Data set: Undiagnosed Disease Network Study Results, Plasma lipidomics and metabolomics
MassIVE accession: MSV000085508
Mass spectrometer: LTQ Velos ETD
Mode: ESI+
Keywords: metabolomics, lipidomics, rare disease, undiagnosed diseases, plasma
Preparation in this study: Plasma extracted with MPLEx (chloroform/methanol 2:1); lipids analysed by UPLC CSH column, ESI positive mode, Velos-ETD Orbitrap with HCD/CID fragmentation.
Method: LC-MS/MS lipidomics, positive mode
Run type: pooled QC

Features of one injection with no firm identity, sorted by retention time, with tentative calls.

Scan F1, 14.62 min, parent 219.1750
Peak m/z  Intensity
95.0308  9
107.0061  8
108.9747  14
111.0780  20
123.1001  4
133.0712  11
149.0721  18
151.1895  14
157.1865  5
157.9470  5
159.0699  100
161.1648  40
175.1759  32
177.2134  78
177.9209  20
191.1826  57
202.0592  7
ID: Tentative composition C15H23O+. This scan alone may not settle the call. Some main peaks are unassigned, so the spectrum may be mixed.

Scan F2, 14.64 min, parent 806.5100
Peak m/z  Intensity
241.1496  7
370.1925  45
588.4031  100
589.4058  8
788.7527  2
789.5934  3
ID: C48H69N3NaO6+; most likely C48H69N3O6 as [M+Na]+. No structure assigned. Class: Benzene and substituted derivatives. This scan alone may not settle the call. Estimated probability 0.75.
Peaks: 370.1925 C24H24N3O+
Chance of each structure for C48H69N3O6 [M+Na]+: Irganox 3114, CC(C)(C)c1cc(Cn2c(=O)n(Cc3cc(C(C)(C)C)c(O)c(C(C)(C)C)c3)c(=O)n(Cc3cc(C(C)(C)C)c(O)c(C(C)(C)C)c3)c2=O)cc(C(C)(C)C)c1O: 0.30; not listed: 0.70

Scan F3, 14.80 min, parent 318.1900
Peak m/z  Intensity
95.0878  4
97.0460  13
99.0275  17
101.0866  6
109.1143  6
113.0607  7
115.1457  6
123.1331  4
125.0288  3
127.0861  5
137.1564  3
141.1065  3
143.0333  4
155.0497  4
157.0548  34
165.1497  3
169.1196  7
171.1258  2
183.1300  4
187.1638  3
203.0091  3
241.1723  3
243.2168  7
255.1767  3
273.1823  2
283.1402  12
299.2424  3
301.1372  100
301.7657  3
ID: Composition C15H28NO6+; not identified further. This scan alone may not settle the call. Some main peaks are unassigned, so the spectrum may be mixed.

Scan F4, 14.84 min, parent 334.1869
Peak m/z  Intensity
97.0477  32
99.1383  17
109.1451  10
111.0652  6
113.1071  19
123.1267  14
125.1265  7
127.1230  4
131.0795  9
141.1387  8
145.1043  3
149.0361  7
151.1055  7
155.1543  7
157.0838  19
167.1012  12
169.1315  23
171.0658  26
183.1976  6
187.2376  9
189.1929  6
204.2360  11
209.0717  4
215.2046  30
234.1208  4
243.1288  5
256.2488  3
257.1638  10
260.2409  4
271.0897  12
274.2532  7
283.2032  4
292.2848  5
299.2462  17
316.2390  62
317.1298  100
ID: Small ions: 155.1543 C9H19N2+, 141.1387 C8H17N2+, 113.1071 C6H13N2+.

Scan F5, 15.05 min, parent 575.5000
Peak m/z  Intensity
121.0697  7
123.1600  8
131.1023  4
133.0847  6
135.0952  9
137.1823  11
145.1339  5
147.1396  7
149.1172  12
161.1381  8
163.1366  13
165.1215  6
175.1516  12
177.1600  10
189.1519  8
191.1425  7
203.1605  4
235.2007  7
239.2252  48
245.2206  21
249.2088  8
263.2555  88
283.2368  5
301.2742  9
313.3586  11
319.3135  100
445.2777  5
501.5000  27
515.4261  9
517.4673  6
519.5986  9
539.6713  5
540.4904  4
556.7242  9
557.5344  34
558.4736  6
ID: Losses from the precursor: C2H2O3 to 501.5000. Small ions: 149.1172 C7H17O3+.

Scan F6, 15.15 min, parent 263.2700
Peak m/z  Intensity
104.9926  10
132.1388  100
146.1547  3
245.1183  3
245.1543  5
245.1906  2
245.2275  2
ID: Tentative composition C14H35N2O2+. Estimated probability 0.74.
Peaks: 132.1388 C7H18NO+ (C7H17NO lost)

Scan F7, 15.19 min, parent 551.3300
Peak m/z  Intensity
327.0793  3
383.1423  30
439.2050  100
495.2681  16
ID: Tentatively bis(2,4-ditert-butylphenyl) phenyl phosphate, CC(C)(C)c1ccc(OP(=O)(Oc2ccccc2)Oc2ccc(C(C)(C)C)cc2C(C)(C)C)c(C(C)(C)C)c1 (C34H47O4P, [M+H]+). Class: Organic phosphoric acids and derivatives. Estimated probability 0.55.
Peaks: 383.1423 C22H24O4P+ (C12H24 lost); 439.2050 C26H32O4P+ (C8H16 lost); 495.2681 C30H40O4P+ (C4H8 lost)
Chance of each structure for C34H47O4P [M+H]+: bis(2,4-ditert-butylphenyl) phenyl phosphate, CC(C)(C)c1ccc(OP(=O)(Oc2ccccc2)Oc2ccc(C(C)(C)C)cc2C(C)(C)C)c(C(C)(C)C)c1: 0.55; not listed: 0.45

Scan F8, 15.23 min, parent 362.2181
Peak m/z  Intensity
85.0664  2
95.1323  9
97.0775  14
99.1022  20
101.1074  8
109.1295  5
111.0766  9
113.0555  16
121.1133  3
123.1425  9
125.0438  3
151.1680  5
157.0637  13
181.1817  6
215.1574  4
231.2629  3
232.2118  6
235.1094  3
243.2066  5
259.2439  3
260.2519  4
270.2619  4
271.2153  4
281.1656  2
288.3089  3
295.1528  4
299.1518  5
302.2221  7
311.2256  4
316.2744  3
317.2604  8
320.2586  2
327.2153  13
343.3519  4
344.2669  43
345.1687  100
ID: Composition C17H32NO7+; not identified further. This scan alone may not settle the call.

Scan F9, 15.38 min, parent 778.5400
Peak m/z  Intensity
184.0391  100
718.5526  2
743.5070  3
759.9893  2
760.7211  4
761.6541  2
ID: Tentatively the lipid PC 36:6 (C44H76NO8P, [M+H]+). This scan alone may not settle the call. Estimated probability 0.67.
Peaks: 184.0391 C11H6NO2+

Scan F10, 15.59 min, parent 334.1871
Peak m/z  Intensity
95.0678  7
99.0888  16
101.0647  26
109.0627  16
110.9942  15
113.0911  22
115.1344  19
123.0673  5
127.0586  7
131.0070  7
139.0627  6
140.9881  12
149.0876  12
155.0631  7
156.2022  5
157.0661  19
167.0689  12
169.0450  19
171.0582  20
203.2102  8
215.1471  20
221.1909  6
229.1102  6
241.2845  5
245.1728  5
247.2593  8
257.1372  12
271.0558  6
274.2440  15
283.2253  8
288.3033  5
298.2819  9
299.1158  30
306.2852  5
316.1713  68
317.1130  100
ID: Tentative composition C15H28NO7+. This scan alone may not settle the call.

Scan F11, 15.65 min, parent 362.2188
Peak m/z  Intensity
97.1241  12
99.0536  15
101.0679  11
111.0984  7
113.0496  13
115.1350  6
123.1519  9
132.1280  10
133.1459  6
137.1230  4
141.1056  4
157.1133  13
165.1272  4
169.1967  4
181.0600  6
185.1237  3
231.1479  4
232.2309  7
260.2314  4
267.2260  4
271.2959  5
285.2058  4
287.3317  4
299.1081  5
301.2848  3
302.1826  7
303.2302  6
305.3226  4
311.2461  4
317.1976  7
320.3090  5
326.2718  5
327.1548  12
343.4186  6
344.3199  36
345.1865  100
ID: Tentative composition C17H32NO7+. This scan alone may not settle the call.

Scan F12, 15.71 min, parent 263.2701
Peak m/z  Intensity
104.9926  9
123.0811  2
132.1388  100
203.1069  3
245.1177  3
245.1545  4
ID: Tentative composition C14H35N2O2+. Estimated probability 0.74.
Peaks: 132.1388 C7H18NO+ (C7H17NO lost)

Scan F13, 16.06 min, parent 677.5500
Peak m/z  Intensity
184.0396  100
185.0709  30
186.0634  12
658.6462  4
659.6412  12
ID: Likely inorganic or metal-containing ion. This scan alone may not settle the call. Estimated probability 0.75.

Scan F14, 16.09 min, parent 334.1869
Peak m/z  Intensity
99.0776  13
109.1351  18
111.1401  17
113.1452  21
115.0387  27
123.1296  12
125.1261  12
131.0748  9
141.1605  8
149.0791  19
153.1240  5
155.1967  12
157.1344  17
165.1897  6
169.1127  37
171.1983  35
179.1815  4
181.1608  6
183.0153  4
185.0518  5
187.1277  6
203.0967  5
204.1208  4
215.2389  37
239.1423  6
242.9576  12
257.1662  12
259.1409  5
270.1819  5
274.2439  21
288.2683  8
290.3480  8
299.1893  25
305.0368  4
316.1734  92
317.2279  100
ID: Small ions: 157.1344 C8H17N2O+, 115.0387 C5H7O3+.

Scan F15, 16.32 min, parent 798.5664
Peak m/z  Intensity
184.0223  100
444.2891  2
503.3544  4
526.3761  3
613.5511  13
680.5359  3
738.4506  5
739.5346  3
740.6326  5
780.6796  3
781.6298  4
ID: Tentative composition C44H81NO9P+. This scan alone may not settle the call.
